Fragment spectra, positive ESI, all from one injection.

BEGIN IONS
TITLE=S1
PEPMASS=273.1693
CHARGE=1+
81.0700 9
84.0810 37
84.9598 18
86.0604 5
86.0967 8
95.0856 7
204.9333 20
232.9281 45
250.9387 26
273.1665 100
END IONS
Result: Low-mass fragments fit 95.0856 C7H11+, 86.0967 C5H12N+, 86.0604 C4H8NO+, 84.0810 C5H10N+, 81.0700 C6H9+. Possible markers: 86.0967 (leucine or isoleucine immonium), 84.0810 (lysine or pipecolate immonium). No confident formula. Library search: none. Eluted at 178 s.

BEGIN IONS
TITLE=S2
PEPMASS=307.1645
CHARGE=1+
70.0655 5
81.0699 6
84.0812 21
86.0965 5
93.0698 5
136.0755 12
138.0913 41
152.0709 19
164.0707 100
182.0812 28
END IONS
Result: Ion formula probably C16H23N2O4+. Eluted at 179 s.
Peaks:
  m/z 182.0812 C9H12NO3+ (C7H11NO lost)
  m/z 164.0707 C9H10NO2+ (C7H13NO2 lost)
  m/z 152.0709 C8H10NO2+ (C8H13NO2 lost)
  m/z 138.0913 C8H12NO+ (C8H11NO3 lost)
  m/z 136.0755 C8H10NO+ (C8H13NO3 lost)
  m/z 93.0698 C7H9+
  m/z 86.0965 C5H12N+
  m/z 84.0812 C5H10N+
  m/z 81.0699 C6H9+
  m/z 70.0655 C4H8N+

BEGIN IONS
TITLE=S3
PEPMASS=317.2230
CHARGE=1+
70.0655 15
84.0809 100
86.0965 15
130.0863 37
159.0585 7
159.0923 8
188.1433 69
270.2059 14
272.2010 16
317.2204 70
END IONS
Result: Precursor loses CH3NO to 272.2010. Low-mass fragments fit 159.0923 C10H11N2+, 130.0863 C6H12NO2+, 86.0965 C5H12N+, 84.0809 C5H10N+, 70.0655 C4H8N+. Possible markers: 86.0965 (leucine or isoleucine immonium), 84.0809 (lysine or pipecolate immonium), 70.0655 (proline immonium). Ranked ion formulas (unconfirmed): C19H29N2O2+ (79% of fragment height). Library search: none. Eluted at 179 s.

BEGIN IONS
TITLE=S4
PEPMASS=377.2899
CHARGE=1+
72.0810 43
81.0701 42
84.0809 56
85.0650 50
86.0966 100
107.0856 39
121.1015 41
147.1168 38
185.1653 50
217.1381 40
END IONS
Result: Low-mass fragments fit 147.1168 C11H15+, 121.1015 C9H13+, 107.0856 C8H11+, 86.0966 C5H12N+, 85.0650 C5H9O+, 84.0809 C5H10N+, 81.0701 C6H9+, 72.0810 C4H10N+. Possible markers: 86.0966 (leucine or isoleucine immonium), 84.0809 (lysine or pipecolate immonium). No confident formula. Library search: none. Eluted at 180 s.

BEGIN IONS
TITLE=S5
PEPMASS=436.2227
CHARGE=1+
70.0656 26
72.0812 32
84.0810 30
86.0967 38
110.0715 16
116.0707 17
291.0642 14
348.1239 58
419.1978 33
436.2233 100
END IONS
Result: C25H30N3O4+; most likely C25H29N3O4 as [M+H]+. No structure assigned. Eluted at 181 s.
Chance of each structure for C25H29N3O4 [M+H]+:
  Cadabicine, O=C1C=Cc2ccc(O)c(c2)Oc2ccc(cc2)C=CC(=O)NCCCNCCCCN1, p=0.22
  O=C1C=Cc2ccc(cc2)Oc2cc(ccc2O)C=CC(=O)NCCCNCCCCN1 (in silico), p=0.06
  something else, p=0.72
Peaks:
  m/z 436.2233 precursor
  m/z 419.1978 C25H27N2O4+ (NH3 lost)
  m/z 348.1239 C21H18NO4+ (C4H12N2 lost)
  m/z 116.0707 C5H10NO2+
  m/z 110.0715 C5H8N3+
  m/z 86.0967 C5H12N+
  m/z 84.0810 C5H10N+
  m/z 72.0812 C4H10N+
  m/z 70.0656 C4H8N+

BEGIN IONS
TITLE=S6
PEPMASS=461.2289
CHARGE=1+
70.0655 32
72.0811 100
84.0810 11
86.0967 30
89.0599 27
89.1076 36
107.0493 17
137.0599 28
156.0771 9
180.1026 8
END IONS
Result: Low-mass fragments fit 107.0493 C7H7O+, 89.1076 C4H13N2+, 89.0599 C4H9O2+, 86.0967 C5H12N+, 84.0810 C5H10N+, 72.0811 C4H10N+, 70.0655 C4H8N+. Possible markers: 89.0599 (polyethylene glycol unit), 86.0967 (leucine or isoleucine immonium), 70.0655 (proline immonium). Ranked ion formulas (unconfirmed): C24H33N2O7+ (92% of fragment height). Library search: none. Eluted at 181 s.

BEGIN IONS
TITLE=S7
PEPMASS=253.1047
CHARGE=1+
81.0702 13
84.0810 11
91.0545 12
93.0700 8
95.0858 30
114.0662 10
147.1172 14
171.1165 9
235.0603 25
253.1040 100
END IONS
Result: Low-mass fragments fit 114.0662 C4H8N3O+, 95.0858 C7H11+, 93.0700 C7H9+, 91.0545 C7H7+, 84.0810 C5H10N+, 81.0702 C6H9+. Possible markers: 91.0545 (benzyl or tropylium), 84.0810 (lysine or pipecolate immonium). No confident formula. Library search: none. Eluted at 182 s.

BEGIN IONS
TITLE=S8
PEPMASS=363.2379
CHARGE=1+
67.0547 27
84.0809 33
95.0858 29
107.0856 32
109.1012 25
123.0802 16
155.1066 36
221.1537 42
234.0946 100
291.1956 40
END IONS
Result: Low-mass fragments fit 109.1012 C8H13+, 107.0856 C8H11+, 95.0858 C7H11+, 84.0809 C5H10N+, 67.0547 C5H7+. Possible markers: 84.0809 (lysine or pipecolate immonium). No confident formula. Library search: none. Eluted at 184 s.
